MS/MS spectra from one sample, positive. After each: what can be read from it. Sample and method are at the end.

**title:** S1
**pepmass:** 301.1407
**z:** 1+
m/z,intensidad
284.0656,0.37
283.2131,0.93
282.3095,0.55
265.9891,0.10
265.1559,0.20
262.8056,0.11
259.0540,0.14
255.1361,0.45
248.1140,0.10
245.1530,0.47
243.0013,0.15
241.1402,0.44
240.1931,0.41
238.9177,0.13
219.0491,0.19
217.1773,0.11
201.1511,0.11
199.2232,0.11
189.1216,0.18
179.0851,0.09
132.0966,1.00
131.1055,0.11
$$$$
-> Ion formula probably C16H22NaO4+. This scan alone may not settle the call. RT = 5.6 min

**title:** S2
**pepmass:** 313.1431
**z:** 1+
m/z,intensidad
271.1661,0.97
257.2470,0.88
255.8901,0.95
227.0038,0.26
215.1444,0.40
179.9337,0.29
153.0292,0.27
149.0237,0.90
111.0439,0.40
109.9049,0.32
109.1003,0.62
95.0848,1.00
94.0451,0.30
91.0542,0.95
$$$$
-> Ion formula C19H21O4+; adduct and structure open. This scan alone may not settle the call. RT = 5.6 min

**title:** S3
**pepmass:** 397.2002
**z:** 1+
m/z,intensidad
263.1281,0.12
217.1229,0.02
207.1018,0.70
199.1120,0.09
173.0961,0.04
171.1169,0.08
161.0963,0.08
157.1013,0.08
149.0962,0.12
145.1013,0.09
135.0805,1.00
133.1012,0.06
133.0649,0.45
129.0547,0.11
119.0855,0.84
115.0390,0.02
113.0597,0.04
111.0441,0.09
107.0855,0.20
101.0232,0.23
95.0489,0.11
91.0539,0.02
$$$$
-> Ion formula probably C24H29O5+. Confidence 0.58. RT = 5.8 min.
Candidates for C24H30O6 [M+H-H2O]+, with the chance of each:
- 10% Dimethyldibenzylidene sorbitol, Cc1ccc(C2OC3COC(c4ccc(C)c(C)c4)OC3C(C(O)CO)O2)cc1C
- 3% Cc1cc(C)cc(C2OC3COC(c4cc(C)cc(C)c4)OC3C(C(O)CO)O2)c1
- 87% something else
Peak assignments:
- 263.1281: C15H19O4+
- 207.1018: C12H15O3+
- 199.1120: C14H15O+
- 171.1169: C13H15+
- 161.0963: C11H13O+
- 157.1013: C12H13+
- 149.0962: C10H13O+
- 145.1013: C11H13+
- 135.0805: C9H11O+
- 133.1012: C10H13+
- 133.0649: C9H9O+
- 129.0547: C6H9O3+
- 119.0855: C9H11+
- 111.0441: C6H7O2+
- 107.0855: C8H11+
- 101.0232: C4H5O3+
- 95.0489: C6H7O+

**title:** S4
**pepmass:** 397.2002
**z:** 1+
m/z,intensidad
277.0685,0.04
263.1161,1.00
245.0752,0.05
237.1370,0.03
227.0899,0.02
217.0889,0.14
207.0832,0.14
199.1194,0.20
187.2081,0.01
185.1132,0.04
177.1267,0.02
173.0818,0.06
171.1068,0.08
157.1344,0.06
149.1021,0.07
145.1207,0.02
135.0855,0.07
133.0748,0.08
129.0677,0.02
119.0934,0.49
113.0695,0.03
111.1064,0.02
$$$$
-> Ion formula C24H29O5+; adduct and structure open. This scan alone may not settle the call. Some main peaks are unassigned, so the spectrum may be mixed. RT = 5.8 min

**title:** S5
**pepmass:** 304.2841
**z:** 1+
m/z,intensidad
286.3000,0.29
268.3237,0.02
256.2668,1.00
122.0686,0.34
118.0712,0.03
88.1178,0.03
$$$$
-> Ion formula probably C17H38NO3+. This scan alone may not settle the call. Some main peaks are unassigned, so the spectrum may be mixed. RT = 5.9 min

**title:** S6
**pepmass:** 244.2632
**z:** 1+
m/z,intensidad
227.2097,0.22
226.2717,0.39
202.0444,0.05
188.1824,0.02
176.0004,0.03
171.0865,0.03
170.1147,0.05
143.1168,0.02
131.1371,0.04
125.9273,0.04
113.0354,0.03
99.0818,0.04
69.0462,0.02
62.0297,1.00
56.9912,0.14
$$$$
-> Ion formula probably C15H34NO+. This scan alone may not settle the call. Some main peaks are unassigned, so the spectrum may be mixed. RT = 6.0 min

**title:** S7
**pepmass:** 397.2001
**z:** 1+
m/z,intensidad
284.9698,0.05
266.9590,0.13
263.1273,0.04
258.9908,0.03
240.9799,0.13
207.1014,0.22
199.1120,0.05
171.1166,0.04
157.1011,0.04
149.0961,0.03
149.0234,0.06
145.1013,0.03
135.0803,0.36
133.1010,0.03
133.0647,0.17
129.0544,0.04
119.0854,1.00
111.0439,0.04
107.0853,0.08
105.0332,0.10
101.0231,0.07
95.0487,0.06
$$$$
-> Ion formula probably C24H29O5+. Confidence 0.74. RT = 6.0 min.
Peak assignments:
- 207.1014: C12H15O3+
- 199.1120: C14H15O+
- 149.0234: C8H5O3+
- 135.0803: C9H11O+
- 133.0647: C9H9O+
- 119.0854: C9H11+
- 111.0439: C6H7O2+
- 107.0853: C8H11+
- 105.0332: C7H5O+
- 101.0231: C4H5O3+
- 95.0487: C6H7O+

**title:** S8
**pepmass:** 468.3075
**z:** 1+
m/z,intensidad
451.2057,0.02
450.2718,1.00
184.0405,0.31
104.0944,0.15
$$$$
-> Ion formula C22H47NO7P+; adduct and structure open. This scan alone may not settle the call. Confidence 0.90. RT = 6.1 min

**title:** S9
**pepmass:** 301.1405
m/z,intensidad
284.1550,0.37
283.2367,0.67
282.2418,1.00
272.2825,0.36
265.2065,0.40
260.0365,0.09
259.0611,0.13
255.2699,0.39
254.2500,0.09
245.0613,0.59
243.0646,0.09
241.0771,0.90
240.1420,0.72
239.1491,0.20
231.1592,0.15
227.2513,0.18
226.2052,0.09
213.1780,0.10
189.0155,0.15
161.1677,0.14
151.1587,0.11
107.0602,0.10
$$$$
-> Ion formula probably C16H22NaO4+. This scan alone may not settle the call. RT = 6.1 min

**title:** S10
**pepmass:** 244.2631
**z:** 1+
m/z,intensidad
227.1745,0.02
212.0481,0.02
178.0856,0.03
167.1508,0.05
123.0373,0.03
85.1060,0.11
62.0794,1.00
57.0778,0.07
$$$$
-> Ion formula probably C15H34NO+. Some main peaks are unassigned, so the spectrum may be mixed. RT = 6.2 min

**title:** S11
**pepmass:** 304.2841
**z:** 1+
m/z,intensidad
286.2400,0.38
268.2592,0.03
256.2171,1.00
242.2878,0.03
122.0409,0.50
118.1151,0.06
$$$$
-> Ion formula probably C17H38NO3+. This scan alone may not settle the call. Some main peaks are unassigned, so the spectrum may be mixed. RT = 6.2 min

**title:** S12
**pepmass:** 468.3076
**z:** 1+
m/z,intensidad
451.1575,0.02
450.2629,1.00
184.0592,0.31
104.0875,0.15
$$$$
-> Ion formula C22H47NO7P+; adduct and structure open. This scan alone may not settle the call. Some main peaks are unassigned, so the spectrum may be mixed. RT = 6.2 min

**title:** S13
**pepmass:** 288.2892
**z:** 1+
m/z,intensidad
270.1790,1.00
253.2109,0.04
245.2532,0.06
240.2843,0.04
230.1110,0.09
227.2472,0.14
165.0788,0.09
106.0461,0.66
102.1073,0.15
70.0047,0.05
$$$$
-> Ion formula probably C17H38NO2+. RT = 6.4 min

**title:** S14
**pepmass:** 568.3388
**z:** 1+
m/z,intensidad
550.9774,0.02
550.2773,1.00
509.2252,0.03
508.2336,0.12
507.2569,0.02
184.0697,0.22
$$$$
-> Ion formula C30H51NO7P+; adduct and structure open. This scan alone may not settle the call. Some main peaks are unassigned, so the spectrum may be mixed. RT = 6.4 min

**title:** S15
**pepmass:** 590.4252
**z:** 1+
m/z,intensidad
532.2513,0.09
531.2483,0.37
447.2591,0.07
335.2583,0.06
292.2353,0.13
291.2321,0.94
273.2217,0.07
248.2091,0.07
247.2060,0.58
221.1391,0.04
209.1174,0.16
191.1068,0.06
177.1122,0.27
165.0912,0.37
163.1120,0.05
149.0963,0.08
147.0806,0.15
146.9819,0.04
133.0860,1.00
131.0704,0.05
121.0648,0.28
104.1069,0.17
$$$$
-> [M+NH4]+ of C31H56O9; a weak lead is CCCCCCCCCc1ccc(OCCOCCOCCOCCOCCOCCOCCOCCO)cc1 or something close to it. Confidence 0.52. RT = 6.4 min.
Candidates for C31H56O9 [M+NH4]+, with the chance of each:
- 40% CCCCCCCCCc1ccc(OCCOCCOCCOCCOCCOCCOCCOCCO)cc1
- 8% CCCCCCC(C)(C)c1ccc(OCCOCCOCCOCCOCCOCCOCCOCCO)cc1
- 4% CCCCC(CCCC)c1ccc(OCCOCCOCCOCCOCCOCCOCCOCCO)cc1
- 4% CCC(C)CCC(CC)c1ccc(OCCOCCOCCOCCOCCOCCOCCOCCO)cc1
- 44% something else
Peak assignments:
- 447.2591: C22H39O9+
- 291.2321: C19H31O2+
- 273.2217: C19H29O+
- 247.2060: C17H27O+
- 209.1174: C12H17O3+
- 191.1068: C12H15O2+
- 165.0912: C10H13O2+
- 163.1120: C11H15O+
- 149.0963: C10H13O+
- 147.0806: C10H11O+
- 131.0704: C6H11O3+
- 121.0648: C8H9O+

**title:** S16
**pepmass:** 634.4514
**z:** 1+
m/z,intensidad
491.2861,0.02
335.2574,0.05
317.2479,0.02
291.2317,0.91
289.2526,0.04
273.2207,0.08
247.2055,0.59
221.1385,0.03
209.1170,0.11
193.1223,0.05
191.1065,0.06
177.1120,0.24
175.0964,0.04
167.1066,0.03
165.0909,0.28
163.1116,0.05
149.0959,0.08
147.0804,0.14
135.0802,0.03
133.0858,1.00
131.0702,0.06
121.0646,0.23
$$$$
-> [M+NH4]+ of C33H60O10; best candidate, uncertain: Nonoxynol-9, CCCCCCCCCc1ccc(OCCOCCOCCOCCOCCOCCOCCOCCOCCO)cc1. Confidence 0.52. RT = 6.5 min.
Candidates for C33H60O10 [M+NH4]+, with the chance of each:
- 52% Nonoxynol-9, CCCCCCCCCc1ccc(OCCOCCOCCOCCOCCOCCOCCOCCOCCO)cc1
- 7% CCC(C)CCC(CC)c1ccc(OCCOCCOCCOCCOCCOCCOCCOCCOCCO)cc1
- 6% CCC(C)CC(C)(CC)c1ccc(OCCOCCOCCOCCOCCOCCOCCOCCOCCO)cc1
- 5% CCCCCCC(C)(C)c1ccc(OCCOCCOCCOCCOCCOCCOCCOCCOCCO)cc1
- 30% something else
Peak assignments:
- 335.2574: C21H35O3+
- 291.2317: C19H31O2+
- 289.2526: C20H33O+
- 273.2207: C19H29O+
- 247.2055: C17H27O+
- 209.1170: C12H17O3+
- 193.1223: C12H17O2+
- 191.1065: C12H15O2+
- 177.1120: C8H17O4+
- 165.0909: C10H13O2+
- 163.1116: C11H15O+
- 149.0959: C10H13O+
- 147.0804: C10H11O+
- 133.0858: C6H13O3+
- 131.0702: C6H11O3+
- 121.0646: C8H9O+

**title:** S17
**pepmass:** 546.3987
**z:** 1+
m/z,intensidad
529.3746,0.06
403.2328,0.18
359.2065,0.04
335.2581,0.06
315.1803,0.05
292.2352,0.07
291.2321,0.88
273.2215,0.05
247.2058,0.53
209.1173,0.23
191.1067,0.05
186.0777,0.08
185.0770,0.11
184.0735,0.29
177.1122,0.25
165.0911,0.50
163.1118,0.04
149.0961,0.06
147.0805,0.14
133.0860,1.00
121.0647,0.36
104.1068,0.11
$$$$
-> [M+NH4]+ of C29H52O8; a weak lead is CCCCCCCCCc1ccc(OCCOCCOCCOCCOCCOCCOCCO)cc1 or something close to it. Confidence 0.51. RT = 6.5 min.
Candidates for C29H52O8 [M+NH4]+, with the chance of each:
- 21% CCCCCCCCCc1ccc(OCCOCCOCCOCCOCCOCCOCCO)cc1
- 17% CCCCCCC(C)(C)c1ccc(OCCOCCOCCOCCOCCOCCOCCO)cc1
- 62% something else
Peak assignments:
- 529.3746: C29H53O8+ (NH3 lost)
- 403.2328: C20H35O8+
- 359.2065: C18H31O7+
- 315.1803: C16H27O6+
- 291.2321: C19H31O2+
- 273.2215: C19H29O+
- 247.2058: C17H27O+
- 209.1173: C12H17O3+
- 191.1067: C12H15O2+
- 184.0735: C9H12O4+•
- 165.0911: C10H13O2+
- 163.1118: C11H15O+
- 149.0961: C10H13O+
- 147.0805: C10H11O+
- 121.0647: C8H9O+

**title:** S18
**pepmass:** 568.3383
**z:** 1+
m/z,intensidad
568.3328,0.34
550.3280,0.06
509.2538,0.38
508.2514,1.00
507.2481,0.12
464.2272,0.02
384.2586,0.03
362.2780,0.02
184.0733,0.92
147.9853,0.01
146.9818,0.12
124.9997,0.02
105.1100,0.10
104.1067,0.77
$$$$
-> Tentatively the lipid LPC 22:6 (C30H50NO7P, [M+H]+). Confidence 0.56. RT = 6.6 min.
Peak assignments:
- 568.3328: precursor
- 550.3280: C30H49NO6P+ (H2O lost)
- 184.0733: C5H15NO4P+
- 104.1067: C5H14NO+

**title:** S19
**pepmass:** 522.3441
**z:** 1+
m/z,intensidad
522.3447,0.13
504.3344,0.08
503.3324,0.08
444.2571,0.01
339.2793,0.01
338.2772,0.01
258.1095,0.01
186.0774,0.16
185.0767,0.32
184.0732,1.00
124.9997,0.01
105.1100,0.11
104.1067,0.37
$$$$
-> Tentatively the lipid LPC 18:2 (C26H50NO7P, [M+H]+). The selected precursor is its M+2 isotope peak. Confidence 0.69. RT = 6.7 min

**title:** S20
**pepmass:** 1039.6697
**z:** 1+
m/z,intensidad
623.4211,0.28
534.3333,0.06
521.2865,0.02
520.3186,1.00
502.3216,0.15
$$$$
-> Ion formula probably C52H101N2O14P2+. This scan alone may not settle the call. Some main peaks are unassigned, so the spectrum may be mixed. RT = 6.8 min

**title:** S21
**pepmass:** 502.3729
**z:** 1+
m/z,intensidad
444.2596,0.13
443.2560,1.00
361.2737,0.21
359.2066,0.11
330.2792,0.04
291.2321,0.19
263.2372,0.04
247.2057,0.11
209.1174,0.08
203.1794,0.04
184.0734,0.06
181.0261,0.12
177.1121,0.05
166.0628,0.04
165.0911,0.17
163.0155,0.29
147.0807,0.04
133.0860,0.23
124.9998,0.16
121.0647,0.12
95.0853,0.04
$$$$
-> Ion formula probably C27H52NO7+. RT = 6.8 min

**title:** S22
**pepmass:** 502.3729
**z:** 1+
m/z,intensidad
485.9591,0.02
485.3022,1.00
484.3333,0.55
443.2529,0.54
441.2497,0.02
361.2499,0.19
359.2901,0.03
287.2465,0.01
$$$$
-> Ion formula probably C27H52NO7+. This scan alone may not settle the call. Some main peaks are unassigned, so the spectrum may be mixed. RT = 6.8 min

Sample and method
Organism: Homo sapiens
Preparation in this study: Modified Folch chloroform/methanol extraction of 25 µL plasma; reversed-phase CSH C18 LC with positive ESI on an LTQ Orbitrap Velos; Agilent 6560 IM-QTOF also used.
Sample: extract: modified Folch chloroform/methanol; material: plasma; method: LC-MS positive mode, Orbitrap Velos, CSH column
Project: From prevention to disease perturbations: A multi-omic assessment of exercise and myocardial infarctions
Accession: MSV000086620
